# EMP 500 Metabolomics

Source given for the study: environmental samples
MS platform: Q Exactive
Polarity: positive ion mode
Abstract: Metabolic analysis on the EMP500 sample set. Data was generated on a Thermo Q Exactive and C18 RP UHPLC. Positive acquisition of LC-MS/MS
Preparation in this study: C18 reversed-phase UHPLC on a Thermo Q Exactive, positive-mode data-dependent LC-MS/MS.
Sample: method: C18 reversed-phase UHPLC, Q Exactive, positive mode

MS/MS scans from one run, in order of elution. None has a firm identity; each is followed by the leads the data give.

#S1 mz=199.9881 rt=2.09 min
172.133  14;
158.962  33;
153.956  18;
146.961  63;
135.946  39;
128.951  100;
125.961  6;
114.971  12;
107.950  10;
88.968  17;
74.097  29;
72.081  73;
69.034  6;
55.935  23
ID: Reads as inorganic or metal-containing ion. Estimated probability 0.80.

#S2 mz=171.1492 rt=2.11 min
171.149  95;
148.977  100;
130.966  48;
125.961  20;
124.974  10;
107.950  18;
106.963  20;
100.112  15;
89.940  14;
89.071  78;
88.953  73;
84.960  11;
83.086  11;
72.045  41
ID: Likely formula C9H18N2O ([M+H]+, ion C9H19N2O+). Some main peaks are unassigned, so the spectrum may be mixed.

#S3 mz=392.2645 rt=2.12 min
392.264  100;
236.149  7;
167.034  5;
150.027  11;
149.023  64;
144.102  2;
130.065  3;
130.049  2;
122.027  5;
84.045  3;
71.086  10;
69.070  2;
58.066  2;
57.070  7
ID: Best ion formula, uncertain: C19H38NO7+. The call may need more than this one scan. Estimated probability 0.54.
Assigned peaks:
57.070: C4H9+
71.086: C5H11+
149.023: C8H5O3+
167.034: C8H7O4+
236.149: C10H22NO5+
392.264: C19H38NO7+ precursor

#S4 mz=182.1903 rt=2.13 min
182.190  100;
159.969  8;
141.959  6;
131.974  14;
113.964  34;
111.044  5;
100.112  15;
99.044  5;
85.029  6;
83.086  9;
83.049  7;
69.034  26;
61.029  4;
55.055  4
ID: Best ion formula, uncertain: C12H24N+.

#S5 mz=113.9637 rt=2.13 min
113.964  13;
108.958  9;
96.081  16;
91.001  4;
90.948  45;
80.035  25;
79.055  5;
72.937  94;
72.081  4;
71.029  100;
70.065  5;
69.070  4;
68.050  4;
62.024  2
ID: Reads as iron adduct ion (FeC2H4NO+). Estimated probability 0.97.

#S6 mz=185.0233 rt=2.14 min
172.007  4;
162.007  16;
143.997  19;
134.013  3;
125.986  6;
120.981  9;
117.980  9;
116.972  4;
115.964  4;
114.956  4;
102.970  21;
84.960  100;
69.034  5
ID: Reads as calcium adduct ion (CaC5H9N2O3+). Estimated probability 0.93.

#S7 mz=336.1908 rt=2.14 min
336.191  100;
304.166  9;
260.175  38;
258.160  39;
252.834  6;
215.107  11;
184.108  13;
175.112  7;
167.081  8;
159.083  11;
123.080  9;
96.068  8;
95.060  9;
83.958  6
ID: Likely formula C17H25N3O4 ([M+H]+, ion C17H26N3O4+). A better scan would help confirm this. Estimated probability 0.75.
Structure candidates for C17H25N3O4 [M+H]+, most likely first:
Gly-Leu-Phe, CC(C)CC(NC(=O)CN)C(=O)NC(Cc1ccccc1)C(=O)O, p=0.25
Leu-Gly-Phe, CC(C)CC(N)C(=O)NCC(=O)NC(Cc1ccccc1)C(=O)O, p=0.14
Val-Ala-Phe, CC(NC(=O)C(N)C(C)C)C(=O)NC(Cc1ccccc1)C(=O)O, p=0.05
Gly-Ile-Phe, CCC(C)C(NC(=O)CN)C(=O)NC(Cc1ccccc1)C(=O)O, p=0.04
none of these, p=0.52
Assigned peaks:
95.060: C5H7N2+
123.080: C8H11O+
167.081: C8H11N2O2+
175.112: C12H15O+
184.108: C8H14N3O2+
215.107: C14H15O2+
258.160: C15H20N3O+
260.175: C15H22N3O+
304.166: C16H22N3O3+
336.191: C17H26N3O4+ precursor

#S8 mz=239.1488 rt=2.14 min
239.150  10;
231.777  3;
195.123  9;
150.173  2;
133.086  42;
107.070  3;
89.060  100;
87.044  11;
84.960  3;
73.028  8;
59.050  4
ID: Likely pentaethylene glycol, OCCOCCOCCOCCOCCO (C10H22O6, [M+H]+). Likely class: Organooxygen compounds. Estimated probability 0.86.
Structure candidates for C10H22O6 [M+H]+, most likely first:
pentaethylene glycol, OCCOCCOCCOCCOCCO, p=0.86
none of these, p=0.14
Assigned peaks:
73.028: C3H5O2+
87.044: C4H7O2+
89.060: C4H9O2+
133.086: C6H13O3+
195.123: C8H19O5+
239.150: C10H23O6+ precursor

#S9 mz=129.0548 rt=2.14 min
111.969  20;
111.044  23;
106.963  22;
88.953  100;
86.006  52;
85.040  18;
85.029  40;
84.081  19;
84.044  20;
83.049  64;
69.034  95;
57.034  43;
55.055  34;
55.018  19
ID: Mass differences fit H2O to 111.044, CH2O2 to 83.049, C2H4O2 to 69.034, C2H2O3 to 55.055. By mass alone: 85.040 C3H5N2O+, 85.029 C4H5O2+, 84.044 C4H6NO+, 69.034 C4H5O+, 57.034 C3H5O+, 55.055 C4H7+, 55.018 C3H3O+.

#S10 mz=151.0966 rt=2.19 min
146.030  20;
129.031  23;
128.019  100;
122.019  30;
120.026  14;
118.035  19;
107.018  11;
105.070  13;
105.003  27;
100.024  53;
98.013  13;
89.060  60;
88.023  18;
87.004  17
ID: Composition C6H15O4+; not identified further. Some main peaks are unassigned, so the spectrum may be mixed.

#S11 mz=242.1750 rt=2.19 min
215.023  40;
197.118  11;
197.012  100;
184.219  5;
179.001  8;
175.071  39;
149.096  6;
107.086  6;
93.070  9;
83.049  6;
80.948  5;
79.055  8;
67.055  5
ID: Best ion formula, uncertain: C13H24NO3+. A better scan would help confirm this. Some main peaks are unassigned, so the spectrum may be mixed.

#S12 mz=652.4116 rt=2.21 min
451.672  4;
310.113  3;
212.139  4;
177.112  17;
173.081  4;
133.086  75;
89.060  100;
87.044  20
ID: Likely HO-PEG14-OH, OCCOCCOCCOCCOCCOCCOCCOCCOCCOCCOCCOCCOCCOCCO (C28H58O15, [M+NH4]+). Likely class: Organooxygen compounds. Estimated probability 0.85.
Structure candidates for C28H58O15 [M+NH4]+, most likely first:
HO-PEG14-OH, OCCOCCOCCOCCOCCOCCOCCOCCOCCOCCOCCOCCOCCOCCO, p=0.85
none of these, p=0.15
Assigned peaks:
87.044: C4H7O2+
89.060: C4H9O2+
133.086: C6H13O3+
177.112: C8H17O4+

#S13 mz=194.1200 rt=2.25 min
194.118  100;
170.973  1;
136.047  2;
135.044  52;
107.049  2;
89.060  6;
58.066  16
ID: Likely formula C11H15NO2 ([M+H]+, ion C11H16NO2+). Estimated probability 0.84.
Structure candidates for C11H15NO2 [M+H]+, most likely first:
Butyl 4-aminobenzoate, CCCCOC(=O)c1ccc(N)cc1, p=0.20
pentyl pyridine-4-carboxylate, CCCCCOC(=O)c1ccncc1, p=0.04
none of these, p=0.76
Assigned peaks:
58.066: C3H8N+
107.049: C7H7O+
135.044: C8H7O2+
194.118: C11H16NO2+ precursor

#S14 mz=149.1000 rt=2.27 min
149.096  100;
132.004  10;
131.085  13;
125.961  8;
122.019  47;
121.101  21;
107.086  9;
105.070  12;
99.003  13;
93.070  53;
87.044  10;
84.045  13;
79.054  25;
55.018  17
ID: Not annotated.

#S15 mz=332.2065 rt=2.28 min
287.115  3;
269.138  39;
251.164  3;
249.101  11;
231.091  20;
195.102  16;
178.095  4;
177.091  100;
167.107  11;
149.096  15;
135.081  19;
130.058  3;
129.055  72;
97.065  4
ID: Best ion formula, uncertain: C16H30NO6+. A better scan would help confirm this. Estimated probability 0.71.
Assigned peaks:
129.055: C6H9O3+
135.081: C9H11O+
149.096: C10H13O+
167.107: C10H15O2+
177.091: C11H13O2+
269.138: C14H21O5+

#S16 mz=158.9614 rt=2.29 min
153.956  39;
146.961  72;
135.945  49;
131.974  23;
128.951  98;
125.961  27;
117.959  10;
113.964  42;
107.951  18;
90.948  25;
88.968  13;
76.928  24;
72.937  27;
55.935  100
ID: Reads as inorganic or metal-containing ion. Estimated probability 0.80.

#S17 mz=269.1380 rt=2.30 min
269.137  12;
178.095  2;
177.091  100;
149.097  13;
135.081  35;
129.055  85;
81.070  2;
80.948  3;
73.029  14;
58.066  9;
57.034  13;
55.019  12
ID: Likely formula C14H20O5 ([M+H]+, ion C14H21O5+). A better scan would help confirm this. Estimated probability 0.82.
Structure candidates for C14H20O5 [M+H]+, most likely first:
COc1cc(C(C)=CC(C)(O)C(C)O)oc(=O)c1C, p=0.16
none of these, p=0.84
Assigned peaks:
55.019: C3H3O+
57.034: C3H5O+
73.029: C3H5O2+
129.055: C6H9O3+
135.081: C9H11O+
149.097: C10H13O+
177.091: C11H13O2+
269.137: C14H21O5+ precursor

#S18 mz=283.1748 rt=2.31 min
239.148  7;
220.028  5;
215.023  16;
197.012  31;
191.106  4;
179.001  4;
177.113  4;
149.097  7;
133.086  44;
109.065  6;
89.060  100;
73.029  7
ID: Tentatively Hexaethylene glycol, OCCOCCOCCOCCOCCOCCO or a related isomer (C12H26O7, [M+H]+). Estimated probability 0.60.
Structure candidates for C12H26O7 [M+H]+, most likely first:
Hexaethylene glycol, OCCOCCOCCOCCOCCOCCO, p=0.47
none of these, p=0.53
Assigned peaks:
73.029: C3H5O2+
89.060: C4H9O2+
109.065: C7H9O+
133.086: C6H13O3+
149.097: C10H13O+
177.113: C8H17O4+
239.148: C10H23O6+

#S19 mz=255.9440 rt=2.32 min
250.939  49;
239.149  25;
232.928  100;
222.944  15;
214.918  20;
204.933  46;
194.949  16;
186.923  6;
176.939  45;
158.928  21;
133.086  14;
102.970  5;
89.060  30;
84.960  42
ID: Reads as inorganic or metal-containing ion. Estimated probability 0.80.

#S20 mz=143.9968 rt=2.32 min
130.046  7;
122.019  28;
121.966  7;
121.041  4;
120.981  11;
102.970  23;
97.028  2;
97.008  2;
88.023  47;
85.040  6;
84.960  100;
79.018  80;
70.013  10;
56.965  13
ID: By mass alone: 79.018 C5H3O+.

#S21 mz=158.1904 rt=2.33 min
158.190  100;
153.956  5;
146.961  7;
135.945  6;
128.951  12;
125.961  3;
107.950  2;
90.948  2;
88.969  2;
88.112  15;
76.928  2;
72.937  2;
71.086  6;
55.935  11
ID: Composition C10H24N+; not identified further.

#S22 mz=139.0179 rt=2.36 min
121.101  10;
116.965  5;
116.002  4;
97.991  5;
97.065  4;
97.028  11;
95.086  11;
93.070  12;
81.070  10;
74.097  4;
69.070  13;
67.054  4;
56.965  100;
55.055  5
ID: Reads as calcium adduct ion (CaC4H7N2O+). Estimated probability 0.79.

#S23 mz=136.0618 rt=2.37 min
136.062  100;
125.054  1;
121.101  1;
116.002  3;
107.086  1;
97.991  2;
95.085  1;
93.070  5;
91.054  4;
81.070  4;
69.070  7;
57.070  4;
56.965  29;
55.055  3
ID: Best ion formula, uncertain: C5H6N5+.

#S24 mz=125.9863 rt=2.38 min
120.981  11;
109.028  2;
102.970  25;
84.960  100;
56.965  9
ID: Reads as calcium adduct ion (CaC3H4NO2+). Estimated probability 0.65.

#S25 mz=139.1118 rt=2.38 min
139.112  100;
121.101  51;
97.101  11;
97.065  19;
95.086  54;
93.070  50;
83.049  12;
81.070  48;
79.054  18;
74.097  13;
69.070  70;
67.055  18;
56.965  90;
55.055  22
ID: Composition C9H15O+; not identified further. Estimated probability 1.00.
Assigned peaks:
55.055: C4H7+
67.055: C5H7+
69.070: C5H9+
79.054: C6H7+
81.070: C6H9+
83.049: C5H7O+
93.070: C7H9+
95.086: C7H11+
97.065: C6H9O+
97.101: C7H13+
121.101: C9H13+
139.112: C9H15O+ precursor

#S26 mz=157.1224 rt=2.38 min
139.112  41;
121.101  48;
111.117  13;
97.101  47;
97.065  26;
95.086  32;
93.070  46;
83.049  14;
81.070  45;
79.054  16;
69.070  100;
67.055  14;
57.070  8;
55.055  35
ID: Tentatively Delta-nonalactone, CCCCC1CCCC(=O)O1 or a related isomer (C9H16O2, [M+H]+). Likely class: Lactones. Estimated probability 0.50.
Structure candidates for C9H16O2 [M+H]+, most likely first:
Delta-nonalactone, CCCCC1CCCC(=O)O1, p=0.28
-Nonanolactone, CCCCCC1CCC(=O)O1, p=0.14
3-Methyl-4-octanolide, CCCCC1OC(=O)CC1C, p=0.05
4-Hydroxynonenal, CCCCCC(O)C=CC=O, p=0.03
none of these, p=0.50
Assigned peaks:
55.055: C4H7+
57.070: C4H9+
67.055: C5H7+
69.070: C5H9+
79.054: C6H7+
81.070: C6H9+
83.049: C5H7O+
93.070: C7H9+
95.086: C7H11+
97.065: C6H9O+
97.101: C7H13+
111.117: C8H15+
121.101: C9H13+
139.112: C9H15O+

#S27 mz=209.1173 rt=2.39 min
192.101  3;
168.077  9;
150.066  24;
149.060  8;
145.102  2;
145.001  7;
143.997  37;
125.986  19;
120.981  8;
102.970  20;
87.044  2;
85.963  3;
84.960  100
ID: Best ion formula, uncertain: C12H17O3+. A better scan would help confirm this. Some main peaks are unassigned, so the spectrum may be mixed.

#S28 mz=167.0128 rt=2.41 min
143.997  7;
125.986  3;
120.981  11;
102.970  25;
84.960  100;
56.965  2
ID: Reads as calcium adduct ion (CaC5H7N2O2+). Estimated probability 0.89.

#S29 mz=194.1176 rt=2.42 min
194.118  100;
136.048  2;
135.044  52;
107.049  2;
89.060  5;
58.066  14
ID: Likely formula C11H16NO2 ([M]+, ion C11H16NO2+). Estimated probability 0.88.
Structure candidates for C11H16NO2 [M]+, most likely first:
(4-carboxyphenyl)methyl-trimethylazanium, C[N+](C)(C)Cc1ccc(C(=O)O)cc1, p=0.57
(3-carboxyphenyl)methyl-trimethylazanium, C[N+](C)(C)Cc1cccc(C(=O)O)c1, p=0.06
none of these, p=0.37
Assigned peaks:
58.066: C3H8N+
107.049: C7H7O+
135.044: C8H7O2+
194.118: C11H16NO2+ precursor
